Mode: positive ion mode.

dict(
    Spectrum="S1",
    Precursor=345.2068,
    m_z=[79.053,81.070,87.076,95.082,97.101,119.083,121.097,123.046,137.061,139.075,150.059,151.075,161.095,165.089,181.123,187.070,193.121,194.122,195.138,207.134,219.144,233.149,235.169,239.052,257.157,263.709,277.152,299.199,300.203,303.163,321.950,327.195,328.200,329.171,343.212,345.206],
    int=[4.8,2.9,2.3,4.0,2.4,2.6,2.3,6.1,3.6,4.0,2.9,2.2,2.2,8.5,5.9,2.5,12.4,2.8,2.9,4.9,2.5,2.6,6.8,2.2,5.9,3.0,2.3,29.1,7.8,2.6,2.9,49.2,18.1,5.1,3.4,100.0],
    ann=["C6H7+","C6H9+","","","C7H13+","","","","","C8H11O2+","","C9H11O2+","C11H13O+","","","","C12H17O2+","","C12H19O2+","","","","C15H23O2+","","","","","C20H27O2+ (loss of CH2O2)","","","","C21H27O3+ (loss of H2O)","","","","precursor"]
)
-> Tentatively 11-Nor-9-carboxy-.DELTA.9-THC, CCCCCc1cc(O)c2c(c1)OC(C)(C)C1CCC(C(=O)O)=CC21 (C21H28O4, [M+H]+). (p = 0.57). tR 295 s.
Candidates for C21H28O4 [M+H]+, with the chance of each: 11-Nor-9-carboxy-.DELTA.9-THC, CCCCCc1cc(O)c2c(c1)OC(C)(C)C1CCC(C(=O)O)=CC21: 0.57; C=C(C)C1CCC(C(=O)O)=CC1c1c(O)cc(CCCCC)cc1O: 0.14; other: 0.29

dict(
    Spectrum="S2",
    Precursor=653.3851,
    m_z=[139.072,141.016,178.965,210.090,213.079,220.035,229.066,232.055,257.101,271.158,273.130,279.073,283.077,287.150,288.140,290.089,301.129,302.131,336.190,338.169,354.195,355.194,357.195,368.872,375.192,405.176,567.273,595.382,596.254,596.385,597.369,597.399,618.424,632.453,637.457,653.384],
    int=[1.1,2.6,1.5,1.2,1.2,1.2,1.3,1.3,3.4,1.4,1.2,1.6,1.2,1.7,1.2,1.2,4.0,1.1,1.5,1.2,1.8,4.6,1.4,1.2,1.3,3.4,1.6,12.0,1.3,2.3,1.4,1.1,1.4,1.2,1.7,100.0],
    ann=["C6H12NaO2+","","","","","C11H8O5+•","","","C12H17O6+","","C11H22NaO6+","","C11H16NaO7+","","","","","","","","","C15H31O9+","","","","C18H29O10+","C27H44NaO11+ (loss of C6H14)","","","","","","","","","precursor"]
)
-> Tentative composition C33H58NaO11+. Another ion of the same compound would help confirm this. (p = 0.76). tR 327 s.

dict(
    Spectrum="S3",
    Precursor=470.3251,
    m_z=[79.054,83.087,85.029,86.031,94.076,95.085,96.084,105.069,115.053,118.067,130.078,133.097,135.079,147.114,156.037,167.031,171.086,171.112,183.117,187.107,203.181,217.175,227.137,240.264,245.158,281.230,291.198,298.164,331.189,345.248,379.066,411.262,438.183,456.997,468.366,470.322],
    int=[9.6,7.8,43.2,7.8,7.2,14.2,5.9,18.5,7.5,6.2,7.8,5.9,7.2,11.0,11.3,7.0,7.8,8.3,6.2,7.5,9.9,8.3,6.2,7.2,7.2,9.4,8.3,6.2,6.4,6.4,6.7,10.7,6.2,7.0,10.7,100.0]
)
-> The ion is C29H44NO4+. This scan alone may not settle the call. tR 296 s.

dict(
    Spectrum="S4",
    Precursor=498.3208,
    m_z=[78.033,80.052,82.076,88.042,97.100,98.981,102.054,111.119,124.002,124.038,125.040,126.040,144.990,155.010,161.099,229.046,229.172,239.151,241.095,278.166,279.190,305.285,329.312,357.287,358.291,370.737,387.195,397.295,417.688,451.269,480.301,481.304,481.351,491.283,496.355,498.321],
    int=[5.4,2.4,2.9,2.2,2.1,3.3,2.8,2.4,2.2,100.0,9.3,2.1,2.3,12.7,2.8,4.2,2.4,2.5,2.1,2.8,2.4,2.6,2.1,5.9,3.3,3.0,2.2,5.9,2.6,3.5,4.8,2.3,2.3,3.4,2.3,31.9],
    ann=["C5H4N+","","","","","","","","","C6H6NO2+","","","","","","","","","","","","","","","","","","","","","","","","","","precursor"]
)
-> C30H44NO5+; most likely C30H43NO5 as [M+H]+. No structure assigned. Class: Steroids and steroid derivatives. This scan alone may not settle the call. (p = 0.92). tR 318 s.
Candidates for C30H43NO5 [M+H]+, with the chance of each: CC(CCC(=O)O)C1CCC2C3C(O)CC4CC(OC(=O)c5ccncc5)CCC4(C)C3CCC12C (in silico): 0.07; CC(CCC(=O)O)C1CCC2C3C(O)CC4CC(OC(=O)c5cccnc5)CCC4(C)C3CCC12C (in silico): 0.05; other: 0.88

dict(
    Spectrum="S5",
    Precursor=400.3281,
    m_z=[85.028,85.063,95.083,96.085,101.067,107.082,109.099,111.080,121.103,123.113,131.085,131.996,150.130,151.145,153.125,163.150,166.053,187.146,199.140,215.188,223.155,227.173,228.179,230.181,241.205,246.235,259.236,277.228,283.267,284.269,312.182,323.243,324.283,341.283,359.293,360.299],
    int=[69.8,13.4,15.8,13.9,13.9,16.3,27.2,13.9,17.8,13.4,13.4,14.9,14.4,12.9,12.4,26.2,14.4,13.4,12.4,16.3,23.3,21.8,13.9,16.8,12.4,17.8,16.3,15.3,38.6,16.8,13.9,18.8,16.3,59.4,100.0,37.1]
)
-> Tentative composition C27H43O2+. What was isolated is the M+1 isotope of that ion. tR 316 s.

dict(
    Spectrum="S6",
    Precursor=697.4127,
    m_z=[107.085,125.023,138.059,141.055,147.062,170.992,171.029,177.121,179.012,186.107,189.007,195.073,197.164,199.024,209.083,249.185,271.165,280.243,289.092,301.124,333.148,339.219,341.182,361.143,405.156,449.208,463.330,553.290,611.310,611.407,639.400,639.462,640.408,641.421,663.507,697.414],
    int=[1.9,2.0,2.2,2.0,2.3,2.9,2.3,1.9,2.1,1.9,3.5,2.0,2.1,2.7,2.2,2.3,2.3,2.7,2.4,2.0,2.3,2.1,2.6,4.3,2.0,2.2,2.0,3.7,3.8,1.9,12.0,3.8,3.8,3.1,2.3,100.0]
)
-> Low-mass fragments fit 171.029 C7H7O5+, 125.023 C6H5O3+, 107.085 C8H11+. tR 327 s.

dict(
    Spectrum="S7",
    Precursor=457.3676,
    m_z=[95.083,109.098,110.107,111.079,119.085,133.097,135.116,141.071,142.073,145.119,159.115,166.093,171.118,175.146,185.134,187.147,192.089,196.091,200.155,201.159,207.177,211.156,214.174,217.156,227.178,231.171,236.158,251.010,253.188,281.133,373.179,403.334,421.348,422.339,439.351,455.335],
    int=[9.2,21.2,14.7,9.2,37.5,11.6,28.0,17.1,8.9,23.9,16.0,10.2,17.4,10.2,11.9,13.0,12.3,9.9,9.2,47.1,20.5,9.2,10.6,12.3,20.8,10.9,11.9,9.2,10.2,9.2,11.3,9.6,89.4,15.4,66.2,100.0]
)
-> The ion is C30H49O3+. Some main peaks are unassigned, so the spectrum may be mixed. tR 334 s.

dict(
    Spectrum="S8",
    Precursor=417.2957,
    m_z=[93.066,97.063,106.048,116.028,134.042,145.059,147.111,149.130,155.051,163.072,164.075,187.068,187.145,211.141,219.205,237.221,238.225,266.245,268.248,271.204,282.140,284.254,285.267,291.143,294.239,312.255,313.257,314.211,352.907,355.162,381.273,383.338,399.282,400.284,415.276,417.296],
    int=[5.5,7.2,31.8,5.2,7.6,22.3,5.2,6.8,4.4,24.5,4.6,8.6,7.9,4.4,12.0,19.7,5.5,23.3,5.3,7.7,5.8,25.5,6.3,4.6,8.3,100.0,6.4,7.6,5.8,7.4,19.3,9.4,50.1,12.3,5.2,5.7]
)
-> The ion is C21H41N2O6+. This scan alone may not settle the call. tR 269 s.

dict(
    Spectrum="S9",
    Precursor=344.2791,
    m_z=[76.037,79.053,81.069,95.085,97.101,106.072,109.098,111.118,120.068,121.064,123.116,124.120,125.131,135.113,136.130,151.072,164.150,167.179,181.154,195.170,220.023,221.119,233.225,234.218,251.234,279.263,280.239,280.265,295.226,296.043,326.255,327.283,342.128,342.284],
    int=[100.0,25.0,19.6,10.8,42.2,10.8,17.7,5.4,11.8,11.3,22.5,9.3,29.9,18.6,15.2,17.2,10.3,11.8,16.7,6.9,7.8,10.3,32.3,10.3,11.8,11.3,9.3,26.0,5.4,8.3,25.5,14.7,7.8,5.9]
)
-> The ion is C19H38NO4+. Some main peaks are unassigned, so the spectrum may be mixed. tR 319 s.

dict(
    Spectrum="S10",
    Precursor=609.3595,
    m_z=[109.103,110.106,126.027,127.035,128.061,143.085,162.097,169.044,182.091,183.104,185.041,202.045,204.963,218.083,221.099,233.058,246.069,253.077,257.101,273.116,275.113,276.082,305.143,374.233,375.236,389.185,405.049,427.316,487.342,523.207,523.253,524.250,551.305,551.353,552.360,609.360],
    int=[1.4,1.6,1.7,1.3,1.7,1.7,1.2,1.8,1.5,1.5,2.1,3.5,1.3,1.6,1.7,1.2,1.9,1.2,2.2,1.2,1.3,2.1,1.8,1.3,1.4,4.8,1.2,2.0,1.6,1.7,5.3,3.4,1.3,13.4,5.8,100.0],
    ann=["","","","","C10H8+•","C11H11+","","","","","C6H10NaO5+","","","","","C16H9O2+","","","C12H17O6+","C9H21O9+","C12H19O7+","","","","C19H35O7+","","","C26H44NaO3+","C30H47O5+","","","","","","","precursor"]
)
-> C31H54NaO10+; most likely C31H54O10 as [M+Na]+. No structure assigned. This scan alone may not settle the call. (p = 0.88). tR 326 s.
Candidates for C31H54O10 [M+Na]+, with the chance of each: CCCCCCCCCc1ccc(OCCOCCOCCOCCOCCOCCOCCOCC(=O)O)cc1: 0.19; CCC(C)CCC(CC)c1ccc(OCCOCCOCCOCCOCCOCCOCCOCC(=O)O)cc1: 0.04; CCC(C)(C)CC(C)(C)c1ccc(OCCOCCOCCOCCOCCOCCOCCOCC(=O)O)cc1 (in silico): 0.03; other: 0.74

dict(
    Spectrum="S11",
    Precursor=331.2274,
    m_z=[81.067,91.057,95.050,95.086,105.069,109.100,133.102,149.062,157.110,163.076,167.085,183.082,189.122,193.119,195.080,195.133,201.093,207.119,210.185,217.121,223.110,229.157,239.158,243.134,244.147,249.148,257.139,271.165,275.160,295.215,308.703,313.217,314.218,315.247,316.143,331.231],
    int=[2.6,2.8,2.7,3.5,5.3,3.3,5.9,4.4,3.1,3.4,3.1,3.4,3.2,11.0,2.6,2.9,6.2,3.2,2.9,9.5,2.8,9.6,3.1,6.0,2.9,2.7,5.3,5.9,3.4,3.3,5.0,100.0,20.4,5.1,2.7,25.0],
    ann=["","","","","C8H9+","","","","","","","","","","","","","","","C14H17O2+","","C16H21O+","","","","","","","","","","C21H29O2+ (loss of H2O)","","","",""]
)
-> C21H31O3+; most likely C21H30O3 as [M+H]+. No structure assigned. (p = 0.77). tR 290 s.
Candidates for C21H30O3 [M+H]+, with the chance of each: 8-Hydroxy-delta-9-THC, CCCCCc1cc(O)c2c(c1)OC(C)(C)C1CC(O)C(C)=CC21: 0.14; other: 0.86

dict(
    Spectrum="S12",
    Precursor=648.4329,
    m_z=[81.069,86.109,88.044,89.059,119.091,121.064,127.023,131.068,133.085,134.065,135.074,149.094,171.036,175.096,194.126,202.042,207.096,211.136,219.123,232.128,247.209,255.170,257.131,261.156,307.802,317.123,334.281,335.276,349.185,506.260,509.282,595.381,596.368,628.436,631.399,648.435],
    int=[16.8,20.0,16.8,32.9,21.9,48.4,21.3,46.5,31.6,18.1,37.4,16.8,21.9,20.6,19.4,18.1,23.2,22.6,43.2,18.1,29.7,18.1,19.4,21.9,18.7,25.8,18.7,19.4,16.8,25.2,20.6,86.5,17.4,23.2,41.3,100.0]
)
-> Low-mass fragments fit 89.059 C4H9O2+, 81.069 C6H9+. Commonly read as 89.059 (polyethylene glycol unit), though other structures fit. tR 327 s.

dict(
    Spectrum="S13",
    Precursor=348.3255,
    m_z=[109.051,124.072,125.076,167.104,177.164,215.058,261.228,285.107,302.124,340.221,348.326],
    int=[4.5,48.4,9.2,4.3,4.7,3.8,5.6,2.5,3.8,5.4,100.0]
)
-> Tentative composition C23H42NO+. Another ion of the same compound would help confirm this. tR 327 s.

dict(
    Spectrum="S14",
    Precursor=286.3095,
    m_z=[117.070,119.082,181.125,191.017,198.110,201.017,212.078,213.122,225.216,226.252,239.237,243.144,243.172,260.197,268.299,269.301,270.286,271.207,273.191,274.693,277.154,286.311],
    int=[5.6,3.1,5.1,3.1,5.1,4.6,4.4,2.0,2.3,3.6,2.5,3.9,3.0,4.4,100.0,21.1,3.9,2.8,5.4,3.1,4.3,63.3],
    ann=["","","","","","","","","","","","","","","C18H38N+ (loss of H2O)","","","","","","","precursor"]
)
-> A weak lead: SPB 18:0;O, C18H39NO, [M+H]+. This scan alone may not settle the call. (p = 0.66). tR 299 s.

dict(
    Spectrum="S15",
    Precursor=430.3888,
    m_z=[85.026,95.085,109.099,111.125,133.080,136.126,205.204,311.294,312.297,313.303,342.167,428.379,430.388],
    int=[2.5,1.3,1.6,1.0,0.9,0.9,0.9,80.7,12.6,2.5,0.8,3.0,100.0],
    ann=["","","","","","","","C20H39O2+","","","","","precursor"]
)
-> Tentatively bis(2-hydroxyethyl)-methyl-(2-octadecanoyloxyethyl)azanium, CCCCCCCCCCCCCCCCCC(=O)OCC[N+](C)(CCO)CCO or a related isomer (C25H52NO4, [M]+). (p = 0.62). tR 357 s.
Candidates, with the chance of each: bis(2-hydroxyethyl)-methyl-(2-octadecanoyloxyethyl)azanium, CCCCCCCCCCCCCCCCCC(=O)OCC[N+](C)(CCO)CCO as [M]+: 0.62; 2-(2-prop-2-enoxyethoxy)ethyl octadecanoate, C=CCOCCOCCOC(=O)CCCCCCCCCCCCCCCCC as [M+NH4]+: 0.04; 2-[2-[2-(methylamino)ethoxy]ethoxy]ethyl octadecanoate, CCCCCCCCCCCCCCCCCC(=O)OCCOCCOCCNC as [M+H]+: 0.03; other: 0.31

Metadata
Source: Homo sapiens
Instrument: maXis
Study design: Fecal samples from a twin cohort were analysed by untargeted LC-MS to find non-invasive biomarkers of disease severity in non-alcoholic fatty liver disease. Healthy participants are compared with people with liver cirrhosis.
Extract: methanol-water (1:1)
Method: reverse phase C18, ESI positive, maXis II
Clinical group: healthy
Material: feces
Data set: twin study
Tags: fecal, NAFLD, twins
